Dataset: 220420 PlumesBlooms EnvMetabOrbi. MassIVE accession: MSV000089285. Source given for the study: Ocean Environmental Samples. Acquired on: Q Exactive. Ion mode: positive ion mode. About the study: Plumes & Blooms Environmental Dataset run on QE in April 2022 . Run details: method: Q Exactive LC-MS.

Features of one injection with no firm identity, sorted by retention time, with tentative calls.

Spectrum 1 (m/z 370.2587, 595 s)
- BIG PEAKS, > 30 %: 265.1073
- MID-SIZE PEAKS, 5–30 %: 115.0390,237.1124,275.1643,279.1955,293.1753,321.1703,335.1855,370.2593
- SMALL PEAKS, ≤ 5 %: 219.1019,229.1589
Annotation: Tentative composition C20H36NO5+. This scan alone may not settle the call. Much of the strong signal is not assigned to this ion.

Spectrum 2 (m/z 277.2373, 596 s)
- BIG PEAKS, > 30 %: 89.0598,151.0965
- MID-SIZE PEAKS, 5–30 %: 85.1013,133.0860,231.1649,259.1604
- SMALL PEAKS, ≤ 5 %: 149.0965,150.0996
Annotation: Likely 2-[2-(2-nonoxyethoxy)ethoxy]ethanol, CCCCCCCCCOCCOCCOCCO (C15H32O4, [M+H]+). Class: Organooxygen compounds. Confidence 0.71.
Ranked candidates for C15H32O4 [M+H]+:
- 2-[2-(2-nonoxyethoxy)ethoxy]ethanol, CCCCCCCCCOCCOCCOCCO (0.71)
- 2-[2-[2-(2-methyloctoxy)ethoxy]ethoxy]ethanol, CCCCCCC(C)COCCOCCOCCO (0.03)
- not listed (0.26)
Assigned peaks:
- 151.0965 C6H15O4+ (*OCCOCCOCCO)
- 85.1013 C6H13+ (*CCCCCC)

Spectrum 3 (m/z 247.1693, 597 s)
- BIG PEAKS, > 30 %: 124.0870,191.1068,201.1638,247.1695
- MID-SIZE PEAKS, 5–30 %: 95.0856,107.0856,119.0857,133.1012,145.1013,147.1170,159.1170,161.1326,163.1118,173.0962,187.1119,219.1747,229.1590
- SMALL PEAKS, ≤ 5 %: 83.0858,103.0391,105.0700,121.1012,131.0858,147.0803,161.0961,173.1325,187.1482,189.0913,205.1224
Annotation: Composition C16H23O2+; not identified further. Confidence 1.00.
Assigned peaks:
- 247.1695 precursor
- 229.1590 C16H21O+
- 219.1747 C15H23O+
- 205.1224 C13H17O2+
- 201.1638 C15H21+
- 191.1068 C12H15O2+
- 189.0913 C12H13O2+
- 187.1482 C14H19+
- 187.1119 C13H15O+
- 173.1325 C13H17+
- 173.0962 C12H13O+
- 163.1118 C11H15O+
- 161.1326 C12H17+
- 161.0961 C11H13O+
- 159.1170 C12H15+
- 147.1170 C11H15+
- 147.0803 C10H11O+
- 145.1013 C11H13+
- 133.1012 C10H13+
- 131.0858 C10H11+
- 121.1012 C9H13+
- 119.0857 C9H11+
- 107.0856 C8H11+
- 105.0700 C8H9+
- 95.0856 C7H11+
- 83.0858 C6H11+

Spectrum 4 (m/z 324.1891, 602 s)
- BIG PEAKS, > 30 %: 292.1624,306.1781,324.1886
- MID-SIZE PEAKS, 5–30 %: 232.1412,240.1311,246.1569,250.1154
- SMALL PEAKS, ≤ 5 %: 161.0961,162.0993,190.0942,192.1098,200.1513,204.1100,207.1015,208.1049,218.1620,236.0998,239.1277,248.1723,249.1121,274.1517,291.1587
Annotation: Precursor loses H2O to 306.1781, CH4O to 292.1624.

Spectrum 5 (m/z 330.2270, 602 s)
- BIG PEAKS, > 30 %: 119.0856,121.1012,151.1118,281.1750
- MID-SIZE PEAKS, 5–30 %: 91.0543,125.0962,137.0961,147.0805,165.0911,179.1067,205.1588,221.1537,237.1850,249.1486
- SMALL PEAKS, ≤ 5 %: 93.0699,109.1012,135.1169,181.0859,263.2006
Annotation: Likely formula C17H28O5 ([M+NH4]+, ion C17H32NO5+). Confidence 0.82.
Assigned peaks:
- 281.1750 C16H25O4+
- 249.1486 C15H21O3+
- 237.1850 C15H25O2+
- 221.1537 C14H21O2+
- 205.1588 C14H21O+
- 181.0859 C10H13O3+
- 179.1067 C11H15O2+
- 165.0911 C10H13O2+
- 151.1118 C10H15O+
- 147.0805 C10H11O+
- 137.0961 C9H13O+
- 135.1169 C10H15+
- 125.0962 C8H13O+
- 121.1012 C9H13+
- 119.0856 C9H11+
- 109.1012 C8H13+
- 93.0699 C7H9+
- 91.0543 C7H7+

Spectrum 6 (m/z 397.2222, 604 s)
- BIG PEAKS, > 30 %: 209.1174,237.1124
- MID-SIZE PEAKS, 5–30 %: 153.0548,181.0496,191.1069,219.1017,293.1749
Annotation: Likely formula C21H32O7 ([M+H]+, ion C21H33O7+). Confidence 0.82.
Assigned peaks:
- 293.1749 C17H25O4+
- 237.1124 C13H17O4+
- 219.1017 C13H15O3+
- 209.1174 C12H17O3+
- 191.1069 C12H15O2+
- 181.0496 C9H9O4+
- 153.0548 C8H9O3+

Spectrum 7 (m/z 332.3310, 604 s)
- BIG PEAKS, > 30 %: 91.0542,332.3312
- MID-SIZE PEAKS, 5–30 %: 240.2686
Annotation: [M]+ of C23H42N: Benzyl-dimethyl-tetradecylammonium, CCCCCCCCCCCCCC[N+](C)(C)Cc1ccccc1, or an isomer much like it. Class: Benzene and substituted derivatives. Confidence 0.97.
Ranked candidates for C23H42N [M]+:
- Benzyl-dimethyl-tetradecylammonium, CCCCCCCCCCCCCC[N+](C)(C)Cc1ccccc1 (0.97)
- not listed (0.03)
Assigned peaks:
- 332.3312 precursor
- 240.2686 C16H34N+
- 91.0542 C7H7+

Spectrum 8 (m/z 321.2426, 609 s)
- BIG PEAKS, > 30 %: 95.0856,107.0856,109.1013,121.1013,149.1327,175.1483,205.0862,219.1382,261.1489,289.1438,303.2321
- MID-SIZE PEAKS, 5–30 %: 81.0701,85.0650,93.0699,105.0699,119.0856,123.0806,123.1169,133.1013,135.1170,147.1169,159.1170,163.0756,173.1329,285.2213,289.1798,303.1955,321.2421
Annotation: Likely formula C20H32O3 ([M+H]+, ion C20H33O3+). Confidence 0.80.
Assigned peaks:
- 321.2421 precursor
- 303.2321 C20H31O2+
- 285.2213 C20H29O+
- 219.1382 C14H19O2+
- 175.1483 C13H19+
- 173.1329 C13H17+
- 163.0756 C10H11O2+
- 159.1170 C12H15+
- 149.1327 C11H17+
- 147.1169 C11H15+
- 135.1170 C10H15+
- 133.1013 C10H13+
- 123.1169 C9H15+
- 123.0806 C8H11O+
- 121.1013 C9H13+
- 119.0856 C9H11+
- 109.1013 C8H13+
- 107.0856 C8H11+
- 105.0699 C8H9+
- 95.0856 C7H11+
- 93.0699 C7H9+
- 85.0650 C5H9O+
- 81.0701 C6H9+

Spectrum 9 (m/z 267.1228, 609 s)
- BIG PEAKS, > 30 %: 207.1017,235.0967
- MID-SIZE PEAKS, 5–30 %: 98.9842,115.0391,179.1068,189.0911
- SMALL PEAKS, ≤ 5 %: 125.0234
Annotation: Likely formula C14H18O5 ([M+H]+, ion C14H19O5+). Confidence 0.87.
Assigned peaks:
- 235.0967 C13H15O4+
- 207.1017 C12H15O3+
- 189.0911 C12H13O2+
- 179.1068 C11H15O2+
- 125.0234 C6H5O3+
- 115.0391 C5H7O3+

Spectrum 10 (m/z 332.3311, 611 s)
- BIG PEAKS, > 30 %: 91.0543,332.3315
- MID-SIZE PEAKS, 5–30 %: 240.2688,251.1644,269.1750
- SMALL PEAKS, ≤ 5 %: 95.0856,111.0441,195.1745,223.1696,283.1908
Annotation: [M]+ of C23H42N; probably Benzyl-dimethyl-tetradecylammonium, CCCCCCCCCCCCCC[N+](C)(C)Cc1ccccc1 or a near isomer. Confidence 0.87.
Ranked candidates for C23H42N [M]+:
- Benzyl-dimethyl-tetradecylammonium, CCCCCCCCCCCCCC[N+](C)(C)Cc1ccccc1 (0.18)
- not listed (0.82)
Assigned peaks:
- 332.3315 precursor
- 240.2688 C16H34N+
- 95.0856 C7H11+
- 91.0543 C7H7+

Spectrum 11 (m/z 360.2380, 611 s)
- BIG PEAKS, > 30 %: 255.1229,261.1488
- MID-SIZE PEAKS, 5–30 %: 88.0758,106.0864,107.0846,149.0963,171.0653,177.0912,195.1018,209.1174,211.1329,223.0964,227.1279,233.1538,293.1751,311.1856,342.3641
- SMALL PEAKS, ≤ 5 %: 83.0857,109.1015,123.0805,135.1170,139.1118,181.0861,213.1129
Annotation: Composition C18H34NO6+; not identified further. Another ion of the same compound would help confirm this. Confidence 0.93.
Assigned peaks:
- 311.1856 C17H27O5+
- 293.1751 C17H25O4+
- 261.1488 C16H21O3+
- 233.1538 C15H21O2+
- 227.1279 C12H19O4+
- 213.1129 C11H17O4+
- 211.1329 C12H19O3+
- 195.1018 C11H15O3+
- 181.0861 C10H13O3+
- 177.0912 C11H13O2+
- 171.0653 C8H11O4+
- 149.0963 C10H13O+
- 139.1118 C9H15O+
- 135.1170 C10H15+
- 123.0805 C8H11O+
- 109.1015 C8H13+
- 106.0864 C4H12NO2+
- 88.0758 C4H10NO+
- 83.0857 C6H11+

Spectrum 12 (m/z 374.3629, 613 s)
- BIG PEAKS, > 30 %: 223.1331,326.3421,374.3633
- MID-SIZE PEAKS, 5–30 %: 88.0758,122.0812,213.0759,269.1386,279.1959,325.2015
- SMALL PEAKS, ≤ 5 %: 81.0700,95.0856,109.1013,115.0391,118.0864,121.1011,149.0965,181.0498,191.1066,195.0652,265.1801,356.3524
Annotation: Tentative composition C22H48NO3+. Another ion of the same compound would help confirm this.

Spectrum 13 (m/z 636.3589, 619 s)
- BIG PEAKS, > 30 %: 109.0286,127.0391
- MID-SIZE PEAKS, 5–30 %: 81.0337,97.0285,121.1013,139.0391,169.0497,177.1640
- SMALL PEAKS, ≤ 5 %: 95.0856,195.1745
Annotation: Likely formula C30H50O13 ([M+NH4]+, ion C30H54NO13+). Confidence 0.86.
Assigned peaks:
- 195.1745 C13H23O+
- 177.1640 C13H21+
- 169.0497 C8H9O4+
- 139.0391 C7H7O3+
- 127.0391 C6H7O3+
- 121.1013 C9H13+
- 109.0286 C6H5O2+
- 97.0285 C5H5O2+
- 95.0856 C7H11+
- 81.0337 C5H5O+

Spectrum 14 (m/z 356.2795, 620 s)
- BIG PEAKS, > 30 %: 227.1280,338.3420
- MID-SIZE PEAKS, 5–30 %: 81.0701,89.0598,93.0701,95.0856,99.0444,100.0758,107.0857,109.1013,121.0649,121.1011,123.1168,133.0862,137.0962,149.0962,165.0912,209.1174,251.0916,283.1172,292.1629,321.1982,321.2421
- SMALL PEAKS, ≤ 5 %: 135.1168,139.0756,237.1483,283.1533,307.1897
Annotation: Likely formula C20H34O4 ([M+NH4]+, ion C20H38NO4+).

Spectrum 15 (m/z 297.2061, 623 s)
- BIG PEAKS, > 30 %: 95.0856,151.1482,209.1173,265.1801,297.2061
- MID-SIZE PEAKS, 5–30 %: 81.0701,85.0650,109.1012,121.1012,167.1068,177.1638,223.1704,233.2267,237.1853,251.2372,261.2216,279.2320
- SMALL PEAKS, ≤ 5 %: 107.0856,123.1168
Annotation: Tentative composition C17H29O4+. Confidence 0.88.
Assigned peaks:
- 297.2061 precursor
- 265.1801 C16H25O3+
- 237.1853 C15H25O2+
- 223.1704 C14H23O2+
- 209.1173 C12H17O3+
- 177.1638 C13H21+
- 167.1068 C10H15O2+
- 151.1482 C11H19+
- 123.1168 C9H15+
- 121.1012 C9H13+
- 109.1012 C8H13+
- 107.0856 C8H11+
- 95.0856 C7H11+
- 85.0650 C5H9O+
- 81.0701 C6H9+

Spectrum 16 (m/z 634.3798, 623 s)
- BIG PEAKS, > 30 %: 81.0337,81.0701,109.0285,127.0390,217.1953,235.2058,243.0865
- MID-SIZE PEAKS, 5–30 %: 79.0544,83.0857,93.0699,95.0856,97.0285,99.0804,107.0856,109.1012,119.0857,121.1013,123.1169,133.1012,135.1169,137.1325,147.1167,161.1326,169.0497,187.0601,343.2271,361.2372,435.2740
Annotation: Likely formula C31H52O12 ([M+NH4]+, ion C31H56NO12+). Confidence 0.86.
Assigned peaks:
- 343.2271 C22H31O3+
- 243.0865 C11H15O6+
- 235.2058 C16H27O+
- 217.1953 C16H25+
- 187.0601 C8H11O5+
- 169.0497 C8H9O4+
- 161.1326 C12H17+
- 147.1167 C11H15+
- 137.1325 C10H17+
- 135.1169 C10H15+
- 133.1012 C10H13+
- 127.0390 C6H7O3+
- 123.1169 C9H15+
- 121.1013 C9H13+
- 119.0857 C9H11+
- 109.1012 C8H13+
- 109.0285 C6H5O2+
- 107.0856 C8H11+
- 99.0804 C6H11O+
- 97.0285 C5H5O2+
- 95.0856 C7H11+
- 93.0699 C7H9+
- 83.0857 C6H11+
- 81.0701 C6H9+
- 81.0337 C5H5O+
- 79.0544 C6H7+

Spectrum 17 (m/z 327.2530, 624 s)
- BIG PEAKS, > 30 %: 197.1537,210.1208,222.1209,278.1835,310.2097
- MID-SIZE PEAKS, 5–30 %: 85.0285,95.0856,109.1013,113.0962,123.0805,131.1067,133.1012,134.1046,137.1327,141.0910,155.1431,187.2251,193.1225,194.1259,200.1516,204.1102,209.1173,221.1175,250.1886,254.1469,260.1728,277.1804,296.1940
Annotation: Tentative composition C19H35O4+. This scan alone may not settle the call.

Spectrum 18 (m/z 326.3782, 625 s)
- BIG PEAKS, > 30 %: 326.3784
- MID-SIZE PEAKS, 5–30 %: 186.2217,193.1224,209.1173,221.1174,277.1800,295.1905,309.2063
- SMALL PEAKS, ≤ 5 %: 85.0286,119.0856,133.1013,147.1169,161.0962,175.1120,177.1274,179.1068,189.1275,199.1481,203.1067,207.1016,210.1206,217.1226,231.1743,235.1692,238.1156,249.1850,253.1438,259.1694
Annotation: Tentative composition C22H48N+. This spectrum alone may not be enough to confirm it.

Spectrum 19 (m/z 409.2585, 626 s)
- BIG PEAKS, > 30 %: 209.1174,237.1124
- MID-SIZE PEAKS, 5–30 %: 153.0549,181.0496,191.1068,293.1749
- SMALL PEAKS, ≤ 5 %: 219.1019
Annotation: Likely formula C23H36O6 ([M+H]+, ion C23H37O6+). Confidence 0.85.
Assigned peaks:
- 293.1749 C17H25O4+
- 237.1124 C13H17O4+
- 219.1019 C13H15O3+
- 209.1174 C12H17O3+
- 191.1068 C12H15O2+
- 181.0496 C9H9O4+
- 153.0549 C8H9O3+
